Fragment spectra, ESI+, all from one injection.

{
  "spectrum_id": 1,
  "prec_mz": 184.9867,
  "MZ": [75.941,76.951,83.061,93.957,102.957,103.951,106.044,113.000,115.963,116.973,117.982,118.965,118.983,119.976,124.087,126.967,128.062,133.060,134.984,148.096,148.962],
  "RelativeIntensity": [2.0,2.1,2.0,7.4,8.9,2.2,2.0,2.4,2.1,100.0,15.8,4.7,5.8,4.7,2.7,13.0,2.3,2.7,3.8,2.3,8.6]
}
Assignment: Likely inorganic or metal-containing ion. (p = 0.80). Observed at 8.9 min.

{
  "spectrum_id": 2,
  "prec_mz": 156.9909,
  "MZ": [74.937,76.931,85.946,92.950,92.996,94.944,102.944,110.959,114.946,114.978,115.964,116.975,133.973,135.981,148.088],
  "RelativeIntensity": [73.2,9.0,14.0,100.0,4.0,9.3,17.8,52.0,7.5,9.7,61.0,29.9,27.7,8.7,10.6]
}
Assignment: Likely inorganic or metal-containing ion. (p = 0.80). Observed at 8.9 min.

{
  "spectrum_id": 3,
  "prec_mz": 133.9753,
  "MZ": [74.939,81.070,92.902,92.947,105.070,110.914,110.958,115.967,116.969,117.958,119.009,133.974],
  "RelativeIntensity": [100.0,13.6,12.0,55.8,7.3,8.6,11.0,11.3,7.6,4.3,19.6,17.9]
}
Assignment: Likely inorganic or metal-containing ion. (p = 0.80). Observed at 9.0 min.

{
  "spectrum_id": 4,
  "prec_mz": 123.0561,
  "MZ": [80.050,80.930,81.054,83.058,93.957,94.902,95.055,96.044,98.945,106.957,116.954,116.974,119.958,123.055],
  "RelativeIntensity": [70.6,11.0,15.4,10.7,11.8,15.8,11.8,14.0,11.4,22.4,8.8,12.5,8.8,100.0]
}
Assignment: Composition C6H7N2O+; not identified further. This scan alone may not settle the call. Observed at 8.9 min.

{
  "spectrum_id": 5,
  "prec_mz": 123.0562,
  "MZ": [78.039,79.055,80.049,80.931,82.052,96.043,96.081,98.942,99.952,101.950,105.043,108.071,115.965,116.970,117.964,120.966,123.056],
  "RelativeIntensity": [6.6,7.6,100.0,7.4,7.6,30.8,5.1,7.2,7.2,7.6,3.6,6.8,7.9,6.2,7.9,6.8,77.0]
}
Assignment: C6H7N2O+; most likely C6H6N2O as [M+H]+. No structure assigned. This scan alone may not settle the call. (p = 0.89). Observed at 8.9 min.
Peaks:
  123.056 C6H7N2O+ precursor
  96.043 C5H6NO+ loss of HCN
  80.049 C5H6N+ loss of HNCO
Candidates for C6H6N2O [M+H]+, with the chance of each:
  30% Nicotinamide, NC(=O)c1cccnc1
  21% Isonicotinamide, NC(=O)c1ccncc1
  49% other

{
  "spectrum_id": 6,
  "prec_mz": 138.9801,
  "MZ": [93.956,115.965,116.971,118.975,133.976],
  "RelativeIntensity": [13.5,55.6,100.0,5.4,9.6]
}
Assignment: Likely inorganic or metal-containing ion. (p = 0.80). Observed at 8.9 min.

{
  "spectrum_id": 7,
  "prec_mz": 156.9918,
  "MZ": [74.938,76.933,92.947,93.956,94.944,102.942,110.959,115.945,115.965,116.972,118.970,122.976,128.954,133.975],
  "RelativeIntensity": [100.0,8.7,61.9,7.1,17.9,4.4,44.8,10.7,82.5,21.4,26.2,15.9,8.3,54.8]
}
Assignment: Likely inorganic or metal-containing ion. (p = 0.80). Observed at 8.9 min.

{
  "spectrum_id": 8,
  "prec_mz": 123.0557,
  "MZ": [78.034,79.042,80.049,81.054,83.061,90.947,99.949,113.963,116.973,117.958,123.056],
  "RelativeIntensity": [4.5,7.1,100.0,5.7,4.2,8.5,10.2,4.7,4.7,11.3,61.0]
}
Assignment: [M+H]+ of C6H6N2O, probably Nicotinamide, NC(=O)c1cccnc1. This scan alone may not settle the call. (p = 0.88). Observed at 9.0 min.
Peaks:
  123.056 C6H7N2O+ precursor
  80.049 C5H6N+ loss of HNCO
  78.034 C5H4N+ loss of CH3NO
Candidates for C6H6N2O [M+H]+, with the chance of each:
  88% Nicotinamide, NC(=O)c1cccnc1
  12% other

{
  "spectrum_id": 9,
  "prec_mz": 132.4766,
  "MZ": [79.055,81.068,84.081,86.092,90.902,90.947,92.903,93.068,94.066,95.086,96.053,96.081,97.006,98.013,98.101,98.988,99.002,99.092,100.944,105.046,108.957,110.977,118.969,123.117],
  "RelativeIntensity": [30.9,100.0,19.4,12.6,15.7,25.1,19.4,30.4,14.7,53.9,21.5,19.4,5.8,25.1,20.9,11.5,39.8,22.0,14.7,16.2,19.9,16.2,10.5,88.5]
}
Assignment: Unassigned. Observed at 9.2 min.

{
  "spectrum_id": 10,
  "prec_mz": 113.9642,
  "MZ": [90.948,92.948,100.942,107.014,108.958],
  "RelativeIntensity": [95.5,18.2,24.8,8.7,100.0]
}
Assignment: Likely inorganic or metal-containing ion. (p = 0.80). Observed at 9.1 min.

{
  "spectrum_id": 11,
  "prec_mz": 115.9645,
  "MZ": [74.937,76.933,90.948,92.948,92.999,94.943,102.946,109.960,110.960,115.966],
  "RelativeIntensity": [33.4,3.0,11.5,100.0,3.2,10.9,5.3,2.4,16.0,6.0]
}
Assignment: Likely inorganic or metal-containing ion. (p = 0.80). Observed at 9.0 min.

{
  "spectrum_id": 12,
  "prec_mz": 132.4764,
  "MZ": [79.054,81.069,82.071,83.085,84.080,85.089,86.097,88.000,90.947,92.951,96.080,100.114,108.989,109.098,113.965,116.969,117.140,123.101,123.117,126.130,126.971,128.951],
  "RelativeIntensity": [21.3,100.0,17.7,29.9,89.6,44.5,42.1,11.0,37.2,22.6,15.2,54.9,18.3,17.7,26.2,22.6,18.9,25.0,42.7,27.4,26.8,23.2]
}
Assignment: Unknown. Observed at 9.2 min.

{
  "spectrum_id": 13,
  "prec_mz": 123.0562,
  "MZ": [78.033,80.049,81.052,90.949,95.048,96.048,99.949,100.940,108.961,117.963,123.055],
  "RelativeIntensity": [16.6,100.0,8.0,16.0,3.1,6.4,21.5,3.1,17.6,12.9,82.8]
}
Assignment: [M+H]+ of C6H6N2O, probably Nicotinamide, NC(=O)c1cccnc1. Likely class: Pyridines and derivatives. This scan alone may not settle the call. (p = 0.85). Observed at 9.0 min.
Peaks:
  123.055 C6H7N2O+ precursor
  80.049 C5H6N+ loss of HNCO
  78.033 C5H4N+ loss of CH3NO
Candidates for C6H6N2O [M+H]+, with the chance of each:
  85% Nicotinamide, NC(=O)c1cccnc1
  15% other

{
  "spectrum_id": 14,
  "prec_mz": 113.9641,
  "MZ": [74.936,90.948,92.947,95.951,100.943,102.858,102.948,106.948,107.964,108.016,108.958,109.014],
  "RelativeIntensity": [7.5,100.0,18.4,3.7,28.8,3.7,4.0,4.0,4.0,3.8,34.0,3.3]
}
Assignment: Likely iron adduct ion: FeC2H4NO+. (p = 0.96). Observed at 9.1 min.

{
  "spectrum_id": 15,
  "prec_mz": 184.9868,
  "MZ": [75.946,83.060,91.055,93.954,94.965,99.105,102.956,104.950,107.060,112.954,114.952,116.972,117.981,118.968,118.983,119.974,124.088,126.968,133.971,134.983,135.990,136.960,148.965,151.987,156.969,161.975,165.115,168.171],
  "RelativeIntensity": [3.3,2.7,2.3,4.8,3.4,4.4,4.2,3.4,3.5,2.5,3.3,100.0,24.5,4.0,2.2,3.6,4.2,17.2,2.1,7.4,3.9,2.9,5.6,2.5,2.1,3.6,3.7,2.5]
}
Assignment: Likely inorganic or metal-containing ion. (p = 0.80). Observed at 8.9 min.

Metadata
Acquired on: maXis
Study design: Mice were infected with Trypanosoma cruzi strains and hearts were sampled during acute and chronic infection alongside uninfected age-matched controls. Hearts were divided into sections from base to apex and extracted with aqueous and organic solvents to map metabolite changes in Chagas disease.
Run type: blank
Dataset: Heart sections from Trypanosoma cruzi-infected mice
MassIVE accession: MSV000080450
